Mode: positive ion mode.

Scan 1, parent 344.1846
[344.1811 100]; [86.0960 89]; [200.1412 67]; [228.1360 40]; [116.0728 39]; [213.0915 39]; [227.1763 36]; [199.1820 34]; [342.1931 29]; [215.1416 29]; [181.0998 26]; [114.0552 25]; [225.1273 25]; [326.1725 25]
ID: Best ion formula, uncertain: C15H26N3O6+. A better scan would help confirm this. Observed at 2.1 min.
Peak formulas, by exact mass: 344.1811 C15H26N3O6+ (precursor) | 326.1725 C15H24N3O5+ (loss of H2O) | 228.1360 C10H18N3O3+ | 227.1763 C12H23N2O2+ | 215.1416 C10H19N2O3+ | 213.0915 C14H13O2+ | 200.1412 C9H18N3O2+ | 199.1820 C11H23N2O+ | 181.0998 C9H13N2O2+ | 116.0728 C5H10NO2+ | 114.0552 C5H8NO2+ | 86.0960 C5H12N+

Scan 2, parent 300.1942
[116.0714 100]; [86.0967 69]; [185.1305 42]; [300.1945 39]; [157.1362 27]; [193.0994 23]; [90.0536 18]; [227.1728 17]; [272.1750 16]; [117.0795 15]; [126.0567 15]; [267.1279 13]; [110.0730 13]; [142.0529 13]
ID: C14H26N3O4+; most likely C14H25N3O4 as [M+H]+. No structure assigned. A better scan would help confirm this. Observed at 2.1 min.
Structure candidates for C14H25N3O4 [M+H]+, most likely first: Leu-Ala-Pro, CC(C)CC(N)C(=O)NC(C)C(=O)N1CCCC1C(=O)O: 0.15 | Ala-Ile-Pro, CCC(C)C(NC(=O)C(C)N)C(=O)N1CCCC1C(=O)O: 0.10 | Ala-Leu-Pro, CC(C)CC(NC(=O)C(C)N)C(=O)N1CCCC1C(=O)O: 0.09 | Ile-Ala-Pro, CCC(C)C(N)C(=O)NC(C)C(=O)N1CCCC1C(=O)O: 0.07 | something else: 0.59
Peak formulas, by exact mass: 300.1945 C14H26N3O4+ (precursor) | 185.1305 C9H17N2O2+ | 157.1362 C8H17N2O+ | 126.0567 C6H8NO2+ | 116.0714 C5H10NO2+ | 110.0730 C5H8N3+ | 86.0967 C5H12N+

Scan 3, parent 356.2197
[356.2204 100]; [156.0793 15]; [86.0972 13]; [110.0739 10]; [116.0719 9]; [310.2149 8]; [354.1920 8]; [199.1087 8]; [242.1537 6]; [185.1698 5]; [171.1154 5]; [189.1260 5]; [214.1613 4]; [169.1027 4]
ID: Best ion formula, uncertain: C17H30N3O5+. This ion alone may not settle the call. Observed at 2.1 min.
Peak formulas, by exact mass: 356.2204 C17H30N3O5+ (precursor) | 310.2149 C16H28N3O3+ (loss of CH2O2) | 214.1613 C15H20N+ | 199.1087 C9H15N2O3+ | 189.1260 C8H17N2O3+ | 171.1154 C8H15N2O2+ | 169.1027 C13H13+ | 116.0719 C5H10NO2+ | 86.0972 C5H12N+

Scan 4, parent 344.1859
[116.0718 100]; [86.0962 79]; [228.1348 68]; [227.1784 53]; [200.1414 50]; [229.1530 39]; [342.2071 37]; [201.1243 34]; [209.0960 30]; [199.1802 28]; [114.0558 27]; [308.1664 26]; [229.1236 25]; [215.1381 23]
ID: Losses from the precursor: 2 H2O to 308.1664. Fragments with one fitting formula: 116.0718 C5H10NO2+, 86.0962 C5H12N+. Often a marker: 86.0962 (leucine or isoleucine immonium); isomers are possible. Formula: undetermined. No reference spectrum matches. Observed at 2.1 min.

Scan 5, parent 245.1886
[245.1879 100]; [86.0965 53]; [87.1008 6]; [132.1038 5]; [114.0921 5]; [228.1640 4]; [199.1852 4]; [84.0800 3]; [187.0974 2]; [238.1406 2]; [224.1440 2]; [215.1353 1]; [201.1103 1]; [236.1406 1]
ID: C12H25N2O3+; most likely C12H24N2O3 as [M+H]+. No structure assigned. Likely class: Carboxylic acids and derivatives. A better scan would help confirm this. Observed at 2.1 min.
Structure candidates for C12H24N2O3 [M+H]+, most likely first: H-Leu-Ile-OH, CCC(C)C(NC(=O)C(N)CC(C)C)C(=O)O: 0.14 | Leucylleucine, CC(C)CC(N)C(=O)NC(CC(C)C)C(=O)O: 0.12 | something else: 0.74
Peak formulas, by exact mass: 245.1879 C12H25N2O3+ (precursor) | 132.1038 C6H14NO2+ | 114.0921 C6H12NO+ | 86.0965 C5H12N+ | 84.0800 C5H10N+

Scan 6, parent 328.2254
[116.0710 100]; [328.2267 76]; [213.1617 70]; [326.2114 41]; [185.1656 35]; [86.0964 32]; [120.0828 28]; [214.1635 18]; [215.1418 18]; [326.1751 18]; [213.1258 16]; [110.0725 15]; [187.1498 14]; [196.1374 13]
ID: Tentatively Ile-Val-Pro, CCC(C)C(N)C(=O)NC(C(=O)N1CCCC1C(=O)O)C(C)C or a related isomer (C16H29N3O4, [M+H]+). Observed at 2.1 min.
Structure candidates for C16H29N3O4 [M+H]+, most likely first: Leu-Val-Pro, CC(C)CC(N)C(=O)NC(C(=O)N1CCCC1C(=O)O)C(C)C: 0.06 | Ile-Val-Pro, CCC(C)C(N)C(=O)NC(C(=O)N1CCCC1C(=O)O)C(C)C: 0.06 | something else: 0.88
Peak formulas, by exact mass: 328.2267 C16H30N3O4+ (precursor) | 215.1418 C10H19N2O3+ | 213.1617 C11H21N2O2+ | 213.1258 C10H17N2O3+ | 187.1498 C14H19+ | 185.1656 C10H21N2O+ | 120.0828 C8H10N+ | 116.0710 C5H10NO2+ | 110.0725 C5H8N3+ | 86.0964 C5H12N+

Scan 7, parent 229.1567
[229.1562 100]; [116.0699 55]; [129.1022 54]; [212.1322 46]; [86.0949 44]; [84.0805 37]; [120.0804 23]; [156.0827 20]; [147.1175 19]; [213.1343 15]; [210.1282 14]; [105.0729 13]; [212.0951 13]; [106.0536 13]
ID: C11H21N2O3+; most likely C11H20N2O3 as [M+H]+. No structure assigned. A better scan would help confirm this. Observed at 2.1 min.
Peak formulas, by exact mass: 229.1562 C11H21N2O3+ (precursor) | 212.1322 C11H18NO3+ (loss of NH3) | 129.1022 C6H13N2O+ | 120.0804 C8H10N+ | 116.0699 C5H10NO2+ | 84.0805 C5H10N+

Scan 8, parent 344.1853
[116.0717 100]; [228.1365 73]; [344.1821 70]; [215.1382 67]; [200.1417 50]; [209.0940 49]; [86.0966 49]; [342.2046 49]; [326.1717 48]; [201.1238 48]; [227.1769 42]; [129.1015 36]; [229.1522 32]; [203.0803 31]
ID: Best ion formula, uncertain: C15H26N3O6+. A better scan would help confirm this. Observed at 2.1 min.
Peak formulas, by exact mass: 344.1821 C15H26N3O6+ (precursor) | 326.1717 C15H24N3O5+ (loss of H2O) | 228.1365 C10H18N3O3+ | 227.1769 C12H23N2O2+ | 215.1382 C10H19N2O3+ | 209.0940 C10H13N2O3+ | 201.1238 C9H17N2O3+ | 200.1417 C9H18N3O2+ | 129.1015 C6H13N2O+ | 116.0717 C5H10NO2+ | 86.0966 C5H12N+

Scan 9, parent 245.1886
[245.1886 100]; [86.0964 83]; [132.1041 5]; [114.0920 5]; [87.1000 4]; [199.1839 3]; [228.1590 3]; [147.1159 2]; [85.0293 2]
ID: Tentatively Leucylleucine, CC(C)CC(N)C(=O)NC(CC(C)C)C(=O)O or a related isomer (C12H24N2O3, [M+H]+). Likely class: Carboxylic acids and derivatives. Observed at 2.2 min.
Structure candidates for C12H24N2O3 [M+H]+, most likely first: Leucylleucine, CC(C)CC(N)C(=O)NC(CC(C)C)C(=O)O: 0.55 | H-Leu-Ile-OH, CCC(C)C(NC(=O)C(N)CC(C)C)C(=O)O: 0.05 | H-Ile-Leu-OH, CCC(C)C(N)C(=O)NC(CC(C)C)C(=O)O: 0.04 | Isoleucylisoleucine, CCC(C)C(N)C(=O)NC(C(=O)O)C(C)CC: 0.03 | something else: 0.33
Peak formulas, by exact mass: 245.1886 C12H25N2O3+ (precursor) | 199.1839 C11H23N2O+ (loss of CH2O2) | 132.1041 C6H14NO2+ | 114.0920 C6H12NO+ | 86.0964 C5H12N+

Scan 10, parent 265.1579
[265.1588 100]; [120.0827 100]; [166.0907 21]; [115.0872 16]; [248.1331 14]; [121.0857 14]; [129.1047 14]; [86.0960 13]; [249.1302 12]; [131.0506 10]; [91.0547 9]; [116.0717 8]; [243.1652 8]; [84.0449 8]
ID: Best ion formula, uncertain: C14H21N2O3+. Likely class: Carboxylic acids and derivatives. Observed at 2.2 min.
Structure candidates for C14H20N2O3 [M+H]+, most likely first: 2-(5-aminopentanoylamino)-3-phenylpropanoic acid, NCCCCC(=O)NC(Cc1ccccc1)C(=O)O: 0.38 | something else: 0.62
Peak formulas, by exact mass: 265.1588 C14H21N2O3+ (precursor) | 131.0506 C9H7O+ | 129.1047 C6H13N2O+ | 120.0827 C8H10N+ | 116.0717 C5H10NO2+ | 115.0872 C5H11N2O+ | 91.0547 C7H7+ | 86.0960 C5H12N+ | 84.0449 C4H6NO+

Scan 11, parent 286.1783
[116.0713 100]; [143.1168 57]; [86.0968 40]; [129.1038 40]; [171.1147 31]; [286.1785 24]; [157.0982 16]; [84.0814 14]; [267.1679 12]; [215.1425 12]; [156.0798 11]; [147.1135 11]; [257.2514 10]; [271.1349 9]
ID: C13H24N3O4+; most likely C13H23N3O4 as [M+H]+. No structure assigned. Likely class: Carboxylic acids and derivatives. Observed at 2.2 min.
Structure candidates for C13H23N3O4 [M+H]+, most likely first: Gly-Leu-Pro, CC(C)CC(NC(=O)CN)C(=O)N1CCCC1C(=O)O: 0.14 | CC(C)CC(N)C(=O)NCC(=O)N1CCCC1C(=O)O: 0.13 | Gly-Ile-Pro, CCC(C)C(NC(=O)CN)C(=O)N1CCCC1C(=O)O: 0.10 | Ala-Val-Pro, CC(N)C(=O)NC(C(=O)N1CCCC1C(=O)O)C(C)C: 0.09 | Ile-Gly-Pro, CCC(C)C(N)C(=O)NCC(=O)N1CCCC1C(=O)O: 0.08 | something else: 0.46
Peak formulas, by exact mass: 286.1785 C13H24N3O4+ (precursor) | 215.1425 C10H19N2O3+ (loss of C3H5NO) | 171.1147 C8H15N2O2+ | 157.0982 C7H13N2O2+ | 147.1135 C6H15N2O2+ | 129.1038 C6H13N2O+ | 116.0713 C5H10NO2+ | 86.0968 C5H12N+ | 84.0814 C5H10N+

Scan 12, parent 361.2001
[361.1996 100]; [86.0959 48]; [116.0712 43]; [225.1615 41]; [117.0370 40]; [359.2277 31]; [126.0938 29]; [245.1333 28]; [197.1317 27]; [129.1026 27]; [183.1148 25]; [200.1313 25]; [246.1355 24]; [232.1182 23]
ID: Best ion formula, uncertain: C16H29N2O7+. A better scan would help confirm this. Observed at 2.2 min.
Peak formulas, by exact mass: 361.1996 C16H29N2O7+ (precursor) | 246.1355 C11H20NO5+ | 232.1182 C10H18NO5+ | 225.1615 C12H21N2O2+ | 200.1313 C10H18NO3+ | 183.1148 C9H15N2O2+ | 129.1026 C6H13N2O+ | 126.0938 C7H12NO+ | 116.0712 C5H10NO2+ | 86.0959 C5H12N+

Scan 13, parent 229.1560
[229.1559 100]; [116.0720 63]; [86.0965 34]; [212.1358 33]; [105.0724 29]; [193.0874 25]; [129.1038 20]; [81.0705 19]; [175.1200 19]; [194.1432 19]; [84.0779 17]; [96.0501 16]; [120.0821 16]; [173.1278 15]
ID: Best ion formula, uncertain: C11H21N2O3+. Likely class: Carboxylic acids and derivatives. Observed at 2.2 min.
Peak formulas, by exact mass: 229.1559 C11H21N2O3+ (precursor) | 173.1278 C8H17N2O2+ (loss of C3H4O) | 129.1038 C6H13N2O+ | 120.0821 C8H10N+ | 116.0720 C5H10NO2+ | 105.0724 C8H9+ | 86.0965 C5H12N+ | 81.0705 C6H9+

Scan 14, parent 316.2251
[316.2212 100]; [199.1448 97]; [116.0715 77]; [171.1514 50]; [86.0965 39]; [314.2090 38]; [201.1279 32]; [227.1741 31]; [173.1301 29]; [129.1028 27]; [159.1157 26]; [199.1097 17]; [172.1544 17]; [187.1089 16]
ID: Fragments with one fitting formula: 116.0715 C5H10NO2+, 86.0965 C5H12N+. Often a marker: 86.0965 (leucine or isoleucine immonium); isomers are possible. Ranked ion formulas (unconfirmed): C15H30N3O4+ (73% of fragment height). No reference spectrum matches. Observed at 2.2 min.

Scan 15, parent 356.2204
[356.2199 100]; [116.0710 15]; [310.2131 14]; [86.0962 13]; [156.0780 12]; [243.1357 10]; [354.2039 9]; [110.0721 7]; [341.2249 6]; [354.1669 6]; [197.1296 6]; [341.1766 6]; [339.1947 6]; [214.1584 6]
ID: Best ion formula, uncertain: C17H30N3O5+. A better scan would help confirm this. Observed at 2.2 min.
Peak formulas, by exact mass: 356.2199 C17H30N3O5+ (precursor) | 339.1947 C17H27N2O5+ (loss of NH3) | 310.2131 C16H28N3O3+ (loss of CH2O2) | 243.1357 C11H19N2O4+ | 197.1296 C10H17N2O2+ | 156.0780 C6H10N3O2+ | 116.0710 C5H10NO2+ | 110.0721 C5H8N3+ | 86.0962 C5H12N+

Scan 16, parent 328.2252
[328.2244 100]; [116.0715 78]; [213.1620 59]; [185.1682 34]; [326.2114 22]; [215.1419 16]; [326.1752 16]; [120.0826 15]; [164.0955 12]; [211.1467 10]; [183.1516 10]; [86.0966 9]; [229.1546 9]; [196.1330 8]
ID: Tentatively Ile-Val-Pro, CCC(C)C(N)C(=O)NC(C(=O)N1CCCC1C(=O)O)C(C)C or a related isomer (C16H29N3O4, [M+H]+). Observed at 2.2 min.
Structure candidates for C16H29N3O4 [M+H]+, most likely first: Leu-Val-Pro, CC(C)CC(N)C(=O)NC(C(=O)N1CCCC1C(=O)O)C(C)C: 0.06 | Ile-Val-Pro, CCC(C)C(N)C(=O)NC(C(=O)N1CCCC1C(=O)O)C(C)C: 0.06 | something else: 0.88
Peak formulas, by exact mass: 328.2244 C16H30N3O4+ (precursor) | 229.1546 C11H21N2O3+ (loss of C5H9NO) | 215.1419 C10H19N2O3+ | 213.1620 C11H21N2O2+ | 211.1467 C11H19N2O2+ | 185.1682 C10H21N2O+ | 183.1516 C10H19N2O+ | 120.0826 C8H10N+ | 116.0715 C5H10NO2+ | 86.0966 C5H12N+

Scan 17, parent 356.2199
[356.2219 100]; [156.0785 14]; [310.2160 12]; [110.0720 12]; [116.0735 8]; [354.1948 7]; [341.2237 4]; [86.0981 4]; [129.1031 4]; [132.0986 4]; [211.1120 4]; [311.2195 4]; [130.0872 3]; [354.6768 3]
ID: Best ion formula, uncertain: C17H30N3O5+. A better scan would help confirm this. Observed at 2.2 min.
Peak formulas, by exact mass: 356.2219 C17H30N3O5+ (precursor) | 310.2160 C16H28N3O3+ (loss of CH2O2) | 211.1120 C15H15O+ | 156.0785 C6H10N3O2+ | 130.0872 C6H12NO2+ | 129.1031 C6H13N2O+ | 110.0720 C5H8N3+ | 86.0981 C5H12N+

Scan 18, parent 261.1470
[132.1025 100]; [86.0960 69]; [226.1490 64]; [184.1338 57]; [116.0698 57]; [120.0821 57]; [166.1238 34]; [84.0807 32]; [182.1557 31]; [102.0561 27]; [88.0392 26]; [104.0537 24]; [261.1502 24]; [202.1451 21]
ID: C11H21N2O5+; most likely C11H20N2O5 as [M+H]+. No structure assigned. A better scan would help confirm this. Observed at 2.2 min.
Structure candidates for C11H20N2O5 [M+H]+, most likely first: gamma-Glutamylleucine, CC(C)CC(NC(=O)CCC(N)C(=O)O)C(=O)O: 0.25 | gamma-Glu-Ile, CCC(C)C(NC(=O)CCC(N)C(=O)O)C(=O)O: 0.18 | something else: 0.57
Peak formulas, by exact mass: 202.1451 C10H20NO3+ (loss of CHNO2) | 184.1338 C10H18NO2+ (loss of CH3NO3) | 166.1238 C10H16NO+ (loss of CH5NO4) | 132.1025 C6H14NO2+ | 120.0821 C8H10N+ | 116.0698 C5H10NO2+ | 102.0561 C4H8NO2+ | 88.0392 C3H6NO2+ | 86.0960 C5H12N+ | 84.0807 C5H10N+

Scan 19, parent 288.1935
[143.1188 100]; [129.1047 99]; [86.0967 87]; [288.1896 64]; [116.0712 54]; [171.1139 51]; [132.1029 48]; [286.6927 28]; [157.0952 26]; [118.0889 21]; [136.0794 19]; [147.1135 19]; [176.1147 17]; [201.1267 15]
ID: Fragments with one fitting formula: 118.0889 C5H12NO2+, 116.0712 C5H10NO2+, 86.0967 C5H12N+. Often a marker: 86.0967 (leucine or isoleucine immonium); isomers are possible. Ranked ion formulas (unconfirmed): C13H26N3O4+ (73% of fragment height). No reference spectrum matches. Observed at 2.2 min.

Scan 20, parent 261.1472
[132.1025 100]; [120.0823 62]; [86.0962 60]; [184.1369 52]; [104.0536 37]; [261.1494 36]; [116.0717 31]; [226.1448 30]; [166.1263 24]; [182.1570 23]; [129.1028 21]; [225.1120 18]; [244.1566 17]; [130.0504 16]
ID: Best ion formula, uncertain: C11H21N2O5+. Likely class: Carboxylic acids and derivatives. A better scan would help confirm this. Observed at 2.2 min.
Peak formulas, by exact mass: 261.1494 C11H21N2O5+ (precursor) | 132.1025 C6H14NO2+ | 130.0504 C5H8NO3+ | 129.1028 C6H13N2O+ | 120.0823 C8H10N+ | 116.0717 C5H10NO2+ | 86.0962 C5H12N+

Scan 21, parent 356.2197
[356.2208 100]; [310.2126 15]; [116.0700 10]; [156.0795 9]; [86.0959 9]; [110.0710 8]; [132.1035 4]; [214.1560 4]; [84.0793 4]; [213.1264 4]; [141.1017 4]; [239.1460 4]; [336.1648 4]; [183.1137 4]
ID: Best ion formula, uncertain: C17H30N3O5+. A better scan would help confirm this. Observed at 2.2 min.
Peak formulas, by exact mass: 356.2208 C17H30N3O5+ (precursor) | 310.2126 C16H28N3O3+ (loss of CH2O2) | 214.1560 C10H20N3O2+ | 213.1264 C10H17N2O3+ | 183.1137 C9H15N2O2+ | 141.1017 C7H13N2O+ | 132.1035 C6H14NO2+ | 116.0700 C5H10NO2+ | 110.0710 C5H8N3+ | 86.0959 C5H12N+

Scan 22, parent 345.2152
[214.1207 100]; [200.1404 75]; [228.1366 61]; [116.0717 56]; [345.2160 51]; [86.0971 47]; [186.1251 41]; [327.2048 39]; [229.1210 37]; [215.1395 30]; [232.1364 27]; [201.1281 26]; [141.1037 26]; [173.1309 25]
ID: C15H29N4O5+; most likely C15H28N4O5 as [M+H]+. No structure assigned. Observed at 2.2 min.
Structure candidates for C15H28N4O5 [M+H]+, most likely first: Ile-Asn-Val, CCC(C)C(N)C(=O)NC(CC(N)=O)C(=O)NC(C(=O)O)C(C)C: 0.10 | Asn-Val-Ile, CCC(C)C(NC(=O)C(NC(=O)C(N)CC(N)=O)C(C)C)C(=O)O: 0.10 | Leu-Asn-Val, CC(C)CC(N)C(=O)NC(CC(N)=O)C(=O)NC(C(=O)O)C(C)C: 0.09 | Val-Asn-Ile, CCC(C)C(NC(=O)C(CC(N)=O)NC(=O)C(N)C(C)C)C(=O)O: 0.05 | CCCC(N)C(=O)NC(CC(N)=O)C(=O)NC(C(=O)O)C(C)CC (in silico): 0.04 | something else: 0.62
Peak formulas, by exact mass: 345.2160 C15H29N4O5+ (precursor) | 327.2048 C15H27N4O4+ (loss of H2O) | 232.1364 C14H18NO2+ | 229.1210 C10H17N2O4+ | 228.1366 C10H18N3O3+ | 215.1395 C10H19N2O3+ | 214.1207 C9H16N3O3+ | 200.1404 C9H18N3O2+ | 186.1251 C8H16N3O2+ | 173.1309 C8H17N2O2+ | 141.1037 C7H13N2O+ | 116.0717 C5H10NO2+ | 86.0971 C5H12N+

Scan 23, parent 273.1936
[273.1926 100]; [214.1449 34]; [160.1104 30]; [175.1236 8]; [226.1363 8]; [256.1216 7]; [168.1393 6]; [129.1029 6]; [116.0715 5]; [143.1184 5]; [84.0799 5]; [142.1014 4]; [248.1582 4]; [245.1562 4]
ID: C12H25N4O3+; most likely C12H24N4O3 as [M+H]+. No structure assigned. A better scan would help confirm this. Observed at 2.2 min.
Structure candidates for C12H24N4O3 [M+H]+, most likely first: CCC(C)C(NC(=O)CCCCNC(=N)N)C(=O)O (in silico): 0.11 | CC(C)CC(NC(=O)CCCCNC(=N)N)C(=O)O (in silico): 0.07 | something else: 0.82
Peak formulas, by exact mass: 273.1926 C12H25N4O3+ (precursor) | 214.1449 C11H20NO3+ (loss of CH5N3) | 175.1236 C11H15N2+ (loss of CH10N2O3) | 168.1393 C10H18NO+ | 160.1104 C6H14N3O2+ | 143.1184 C7H15N2O+ | 129.1029 C6H13N2O+ | 116.0715 C5H10NO2+ | 84.0799 C5H10N+

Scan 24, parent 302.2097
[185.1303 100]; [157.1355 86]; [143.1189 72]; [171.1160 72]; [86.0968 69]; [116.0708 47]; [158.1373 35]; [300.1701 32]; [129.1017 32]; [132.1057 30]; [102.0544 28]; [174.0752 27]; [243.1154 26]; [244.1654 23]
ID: C14H28N3O4+; most likely C14H27N3O4 as [M+H]+. No structure assigned. A better scan would help confirm this. Observed at 2.2 min.
Structure candidates for C14H27N3O4 [M+H]+, most likely first: Ala-Leu-Val, CC(C)CC(NC(=O)C(C)N)C(=O)NC(C(=O)O)C(C)C: 0.16 | Ala-Ile-Val, CCC(C)C(NC(=O)C(C)N)C(=O)NC(C(=O)O)C(C)C: 0.08 | Ala-Val-Leu, CC(C)CC(NC(=O)C(NC(=O)C(C)N)C(C)C)C(=O)O: 0.03 | something else: 0.73
Peak formulas, by exact mass: 244.1654 C11H22N3O3+ (loss of C3H6O) | 185.1303 C9H17N2O2+ | 171.1160 C8H15N2O2+ | 157.1355 C8H17N2O+ | 143.1189 C7H15N2O+ | 129.1017 C6H13N2O+ | 116.0708 C5H10NO2+ | 102.0544 C4H8NO2+ | 86.0968 C5H12N+

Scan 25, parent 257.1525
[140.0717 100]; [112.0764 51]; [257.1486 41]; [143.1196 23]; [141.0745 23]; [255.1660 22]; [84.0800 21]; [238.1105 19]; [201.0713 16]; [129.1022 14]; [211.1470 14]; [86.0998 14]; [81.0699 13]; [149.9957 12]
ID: Best ion formula, uncertain: C12H21N2O4+. Observed at 2.2 min.
Peak formulas, by exact mass: 257.1486 C12H21N2O4+ (precursor) | 211.1470 C11H19N2O2+ (loss of CH2O2) | 143.1196 C7H15N2O+ | 140.0717 C7H10NO2+ | 129.1022 C6H13N2O+ | 112.0764 C6H10NO+ | 84.0800 C5H10N+ | 81.0699 C6H9+

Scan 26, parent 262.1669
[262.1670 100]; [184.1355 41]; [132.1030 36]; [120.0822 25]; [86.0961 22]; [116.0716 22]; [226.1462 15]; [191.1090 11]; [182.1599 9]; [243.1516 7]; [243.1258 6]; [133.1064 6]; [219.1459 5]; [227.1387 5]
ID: Best ion formula, uncertain: C12H24NO5+. Observed at 2.2 min.
Peak formulas, by exact mass: 262.1670 C12H24NO5+ (precursor) | 226.1462 C12H20NO3+ (loss of 2 H2O) | 191.1090 C12H15O2+ (loss of H9NO3) | 184.1355 C10H18NO2+ (loss of C2H6O3) | 132.1030 C6H14NO2+ | 120.0822 C8H10N+ | 116.0716 C5H10NO2+ | 86.0961 C5H12N+

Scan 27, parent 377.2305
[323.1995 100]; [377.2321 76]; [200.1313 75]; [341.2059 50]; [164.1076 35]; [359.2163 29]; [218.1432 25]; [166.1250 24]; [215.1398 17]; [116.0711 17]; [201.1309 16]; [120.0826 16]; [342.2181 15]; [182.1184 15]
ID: C17H33N2O7+; most likely C17H32N2O7 as [M+H]+. No structure assigned. Observed at 2.2 min.
Peak formulas, by exact mass: 377.2321 C17H33N2O7+ (precursor) | 359.2163 C17H31N2O6+ (loss of H2O) | 341.2059 C17H29N2O5+ (loss of 2 H2O) | 323.1995 C17H27N2O4+ (loss of 3 H2O) | 215.1398 C10H19N2O3+ | 201.1309 C14H17O+ | 200.1313 C10H18NO3+ | 182.1184 C10H16NO2+ | 166.1250 C10H16NO+ | 164.1076 C10H14NO+ | 120.0826 C8H10N+ | 116.0711 C5H10NO2+

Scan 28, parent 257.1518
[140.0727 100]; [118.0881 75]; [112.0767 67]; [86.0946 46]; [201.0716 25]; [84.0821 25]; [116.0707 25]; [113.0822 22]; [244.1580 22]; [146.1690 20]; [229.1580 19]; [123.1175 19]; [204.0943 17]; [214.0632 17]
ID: Best ion formula, uncertain: C12H21N2O4+. A better scan would help confirm this. Observed at 2.2 min.
Peak formulas, by exact mass: 229.1580 C11H21N2O3+ (loss of CO) | 140.0727 C7H10NO2+ | 123.1175 C9H15+ | 118.0881 C5H12NO2+ | 116.0707 C5H10NO2+ | 112.0767 C6H10NO+ | 84.0821 C5H10N+

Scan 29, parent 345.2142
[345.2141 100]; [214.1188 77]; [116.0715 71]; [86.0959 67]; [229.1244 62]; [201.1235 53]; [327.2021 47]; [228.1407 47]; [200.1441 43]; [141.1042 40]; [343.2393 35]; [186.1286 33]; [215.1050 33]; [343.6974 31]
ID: C15H29N4O5+; most likely C15H28N4O5 as [M+H]+. No structure assigned. A better scan would help confirm this. Observed at 2.3 min.
Structure candidates for C15H28N4O5 [M+H]+, most likely first: Ile-Asn-Val, CCC(C)C(N)C(=O)NC(CC(N)=O)C(=O)NC(C(=O)O)C(C)C: 0.13 | Leu-Asn-Val, CC(C)CC(N)C(=O)NC(CC(N)=O)C(=O)NC(C(=O)O)C(C)C: 0.08 | something else: 0.79
Peak formulas, by exact mass: 345.2141 C15H29N4O5+ (precursor) | 327.2021 C15H27N4O4+ (loss of H2O) | 215.1050 C9H15N2O4+ | 214.1188 C9H16N3O3+ | 201.1235 C9H17N2O3+ | 200.1441 C14H18N+ | 186.1286 C13H16N+ | 141.1042 C7H13N2O+ | 116.0715 C5H10NO2+ | 86.0959 C5H12N+

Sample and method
Sample origin: Mus musculus
MS platform: maXis
This injection: treatment: high-fat diet; antibiotics: none; strain: C57Bl/6; genotype: Cd8a knockout; material: feces; method: reverse phase C18, ESI positive, maXis Impact HD; extract: ethanol-water (9:1); time: 11 months; health: NASH, HCC, CD8KO
Project: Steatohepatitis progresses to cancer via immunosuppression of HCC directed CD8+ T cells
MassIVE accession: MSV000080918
